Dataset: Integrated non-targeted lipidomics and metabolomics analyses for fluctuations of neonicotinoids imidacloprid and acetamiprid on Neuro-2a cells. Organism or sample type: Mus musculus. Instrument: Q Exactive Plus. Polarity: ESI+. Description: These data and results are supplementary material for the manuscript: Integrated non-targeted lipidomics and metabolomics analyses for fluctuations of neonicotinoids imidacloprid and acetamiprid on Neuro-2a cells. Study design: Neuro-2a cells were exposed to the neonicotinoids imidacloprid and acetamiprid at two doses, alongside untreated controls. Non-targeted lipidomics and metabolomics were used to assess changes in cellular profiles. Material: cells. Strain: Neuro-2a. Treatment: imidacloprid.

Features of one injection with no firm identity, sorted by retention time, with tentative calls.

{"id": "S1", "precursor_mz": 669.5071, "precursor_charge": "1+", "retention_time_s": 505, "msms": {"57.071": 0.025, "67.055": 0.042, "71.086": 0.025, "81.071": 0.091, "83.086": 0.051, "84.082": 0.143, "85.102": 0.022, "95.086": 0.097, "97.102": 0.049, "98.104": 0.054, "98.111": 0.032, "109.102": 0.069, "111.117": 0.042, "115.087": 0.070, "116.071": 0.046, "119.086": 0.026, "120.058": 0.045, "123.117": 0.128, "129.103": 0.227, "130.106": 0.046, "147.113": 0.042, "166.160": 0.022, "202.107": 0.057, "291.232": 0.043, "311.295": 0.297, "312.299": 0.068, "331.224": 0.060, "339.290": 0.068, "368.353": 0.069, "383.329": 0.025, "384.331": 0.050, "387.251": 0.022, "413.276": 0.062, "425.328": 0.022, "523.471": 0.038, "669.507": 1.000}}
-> Ranked ion formulas (unconfirmed): C37H69N2O8+ 0.09. By mass alone: 166.160 C11H20N+, 147.113 C6H15N2O2+, 119.086 C9H11+, 116.071 C5H10NO2+, 115.087 C5H11N2O+, 111.117 C8H15+, 109.102 C8H13+, 97.102 C7H13+, 95.086 C7H11+, 85.102 C6H13+, 84.082 C5H10N+, 83.086 C6H11+, 81.071 C6H9+, 71.086 C5H11+, 67.055 C5H7+, 57.071 C4H9+.

{"id": "S2", "precursor_mz": 780.6345, "precursor_charge": "1+", "retention_time_s": 505, "msms": {"60.082": [0.047, "C3H10N+"], "86.097": [0.061, "C5H12N+"], "95.086": 0.031, "104.107": [1.000, "C5H14NO+"], "118.087": [0.102, "C5H12NO2+"], "132.102": [0.296, "C6H14NO2+"], "146.982": 0.047, "178.108": [0.067, "C7H16NO4+"], "216.124": 0.033, "236.150": [0.040, "C10H22NO5+"], "252.144": [0.390, "C10H22NO6+"], "368.352": 0.036, "454.390": [0.046, "C27H52NO4+"], "498.380": [0.347, "C28H52NO6+"], "499.382": 0.079, "516.390": [0.515, "C28H54NO7+"], "517.394": 0.118, "780.637": [0.450, "C46H86NO8+ precursor"]}}
-> Best ion formula, uncertain: C46H86NO8+.

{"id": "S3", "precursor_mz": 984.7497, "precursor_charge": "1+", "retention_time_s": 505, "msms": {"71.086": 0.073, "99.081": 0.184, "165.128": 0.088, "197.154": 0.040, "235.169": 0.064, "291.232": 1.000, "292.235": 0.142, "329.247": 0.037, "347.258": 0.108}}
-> By mass alone: 99.081 C6H11O+, 71.086 C5H11+.
